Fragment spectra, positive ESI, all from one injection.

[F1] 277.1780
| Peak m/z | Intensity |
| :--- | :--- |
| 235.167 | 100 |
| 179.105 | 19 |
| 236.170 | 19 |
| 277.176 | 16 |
Neutral losses: C2H2O to 235.167. C17H25O3+; most likely C17H24O3 as [M+H]+. No structure assigned.
Possible structures for C17H24O3 [M+H]+ (probability): (3,6-ditert-butyl-2-formylphenyl) acetate, CC(=O)Oc1c(C(C)(C)C)ccc(C(C)(C)C)c1C=O (9%); (2,6-ditert-butyl-4-formylphenyl) acetate, CC(=O)Oc1c(C(C)(C)C)cc(C=O)cc1C(C)(C)C (4%); CC(=O)OC=C1C=C(C(C)(C)C)C(=O)C(C(C)(C)C)=C1 (3%); other (84%)

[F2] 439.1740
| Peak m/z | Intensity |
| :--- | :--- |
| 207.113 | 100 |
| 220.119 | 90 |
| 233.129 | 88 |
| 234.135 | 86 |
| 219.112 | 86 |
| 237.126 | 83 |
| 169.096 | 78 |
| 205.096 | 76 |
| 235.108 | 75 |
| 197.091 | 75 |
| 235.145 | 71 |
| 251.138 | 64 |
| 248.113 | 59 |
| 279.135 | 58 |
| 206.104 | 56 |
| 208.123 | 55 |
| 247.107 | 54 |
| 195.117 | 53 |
Fragments: 234.135 C11H24NS2+, 220.119 C10H22NS2+. [M+H]+ of C21H30N2O4S2; best candidate, uncertain: Mibampator, CC(CNS(=O)(=O)C(C)C)c1ccc(-c2ccc(CCNS(C)(=O)=O)cc2)cc1.
Possible structures for C21H30N2O4S2 [M+H]+ (probability): Mibampator, CC(CNS(=O)(=O)C(C)C)c1ccc(-c2ccc(CCNS(C)(=O)=O)cc2)cc1 (56%); other (44%)

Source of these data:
Study organism: Fungi
MS platform: Xevo G2-S QTof
Study design: Fungal isolates from the Brazilian Amazon, obtained from different sources, were cultured on solid medium and extracted for untargeted metabolomics. Each isolate is profiled once, so the design is a survey without defined comparison groups.
Sample metadata: medium: solid medium; method: Xevo G2-S QTof, ESI positive, reverse phase C18; material: fungal culture; extract: ethyl acetate (100%)
Data set: Fungi from Brazilian amazon - MMSRG
